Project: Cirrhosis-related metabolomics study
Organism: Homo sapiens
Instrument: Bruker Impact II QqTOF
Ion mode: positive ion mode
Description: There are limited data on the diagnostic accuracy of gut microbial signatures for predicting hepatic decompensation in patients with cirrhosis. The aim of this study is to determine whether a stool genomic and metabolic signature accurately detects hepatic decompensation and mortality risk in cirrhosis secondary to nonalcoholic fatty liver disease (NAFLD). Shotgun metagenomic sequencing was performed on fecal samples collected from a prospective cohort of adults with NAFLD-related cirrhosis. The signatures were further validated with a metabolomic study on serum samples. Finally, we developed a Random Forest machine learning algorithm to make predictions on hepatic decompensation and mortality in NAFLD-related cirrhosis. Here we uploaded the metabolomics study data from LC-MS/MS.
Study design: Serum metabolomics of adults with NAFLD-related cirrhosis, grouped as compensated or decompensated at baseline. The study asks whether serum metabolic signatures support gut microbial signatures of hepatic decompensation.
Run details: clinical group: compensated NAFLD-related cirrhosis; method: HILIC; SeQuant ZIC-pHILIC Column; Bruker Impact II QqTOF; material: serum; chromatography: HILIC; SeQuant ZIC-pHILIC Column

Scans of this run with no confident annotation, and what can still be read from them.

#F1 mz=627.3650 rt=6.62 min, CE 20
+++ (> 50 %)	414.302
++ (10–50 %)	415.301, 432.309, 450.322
Tentative composition C32H52NO11+. The selected precursor is its M+1 isotope peak. (p = 0.53)

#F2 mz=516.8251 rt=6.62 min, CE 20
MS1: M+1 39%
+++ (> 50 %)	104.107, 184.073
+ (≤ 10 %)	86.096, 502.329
Low-mass fragments fit 104.107 C5H14NO+, 86.096 C5H12N+. Commonly read as 104.107 (choline), though other structures fit.

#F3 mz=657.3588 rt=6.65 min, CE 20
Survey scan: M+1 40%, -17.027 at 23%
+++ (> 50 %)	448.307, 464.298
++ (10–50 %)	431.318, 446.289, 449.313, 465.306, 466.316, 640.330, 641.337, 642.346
Mass differences fit NH3 to 640.330. Ranked ion formulas (unconfirmed): C32H53N2O12+ (score 0.39, explains 100%); C37H53O10+ (score 0.14, explains 100%); C35H54NaO10+ (score 0.08, explains 100%).

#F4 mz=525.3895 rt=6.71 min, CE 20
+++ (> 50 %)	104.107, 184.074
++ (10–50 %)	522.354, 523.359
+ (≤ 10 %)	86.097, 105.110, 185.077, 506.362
Low-mass fragments fit 104.107 C5H14NO+, 86.097 C5H12N+. Commonly read as 104.107 (choline), though other structures fit.

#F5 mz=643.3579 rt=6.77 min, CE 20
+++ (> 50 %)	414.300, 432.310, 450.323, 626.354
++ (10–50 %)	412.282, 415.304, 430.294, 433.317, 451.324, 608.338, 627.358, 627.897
Ranked ion formulas (unconfirmed): C29H55O15+ (score 0.09, explains 95%).

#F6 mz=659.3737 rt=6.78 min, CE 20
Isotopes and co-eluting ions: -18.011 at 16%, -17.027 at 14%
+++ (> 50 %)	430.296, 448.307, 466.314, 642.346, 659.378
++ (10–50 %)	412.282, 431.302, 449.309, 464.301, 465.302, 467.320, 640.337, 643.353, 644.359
Mass differences fit NH3 to 642.346. Ranked ion formulas (unconfirmed): C32H55N2O12+ (score 0.34, explains 96%); C37H55O10+ (score 0.12, explains 96%).

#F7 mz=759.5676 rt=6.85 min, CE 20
+++ (> 50 %)	184.074 [C5H15NO4P+], 759.570 [C41H80N2O8P+ precursor]
+ (≤ 10 %)	185.076
Tentative composition C41H80N2O8P+.

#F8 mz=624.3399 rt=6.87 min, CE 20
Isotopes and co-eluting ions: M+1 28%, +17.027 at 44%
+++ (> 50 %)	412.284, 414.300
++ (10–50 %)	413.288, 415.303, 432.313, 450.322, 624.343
Ranked ion formulas (unconfirmed): C32H50NO11+ (score 0.24, explains 100%).

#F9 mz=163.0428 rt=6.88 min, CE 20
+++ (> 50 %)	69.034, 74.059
Ion formula C6H11O3S+; adduct and structure open. This ion alone may not settle the call. Some main peaks are unassigned, so the spectrum may be mixed.

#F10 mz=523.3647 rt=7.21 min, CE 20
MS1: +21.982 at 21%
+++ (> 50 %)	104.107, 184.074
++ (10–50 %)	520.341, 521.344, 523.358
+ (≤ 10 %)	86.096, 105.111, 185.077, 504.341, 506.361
Low-mass fragments fit 104.107 C5H14NO+, 86.096 C5H12N+. Commonly read as 104.107 (choline), though other structures fit.

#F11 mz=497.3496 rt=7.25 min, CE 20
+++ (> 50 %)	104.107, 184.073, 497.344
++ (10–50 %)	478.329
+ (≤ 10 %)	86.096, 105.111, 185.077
Low-mass fragments fit 104.107 C5H14NO+, 86.096 C5H12N+. Commonly read as 104.107 (choline), though other structures fit.

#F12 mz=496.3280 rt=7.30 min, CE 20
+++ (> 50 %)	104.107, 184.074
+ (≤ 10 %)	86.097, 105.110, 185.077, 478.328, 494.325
Low-mass fragments fit 104.107 C5H14NO+, 86.097 C5H12N+. Commonly read as 104.107 (choline), though other structures fit.

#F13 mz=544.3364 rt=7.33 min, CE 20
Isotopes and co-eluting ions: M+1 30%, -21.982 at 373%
+++ (> 50 %)	104.107 [C5H14NO+], 184.073 [C5H15NO4P+], 544.339 [C28H51NO7P+ precursor]
Likely the lipid LPC 20:4 (C28H50NO7P, [M+H]+). (p = 0.90)

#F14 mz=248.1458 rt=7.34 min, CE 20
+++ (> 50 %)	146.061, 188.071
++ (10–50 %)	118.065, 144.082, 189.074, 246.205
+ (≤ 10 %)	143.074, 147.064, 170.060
Tentative composition C14H19N2O2+. The selected precursor is its M+1 isotope peak. (p = 0.64)

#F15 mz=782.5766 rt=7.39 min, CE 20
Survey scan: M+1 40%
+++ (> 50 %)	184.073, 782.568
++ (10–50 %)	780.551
Tentative composition C42H82NNaO8P+. Class: Glycerophospholipids. This ion alone may not settle the call. (p = 0.87)
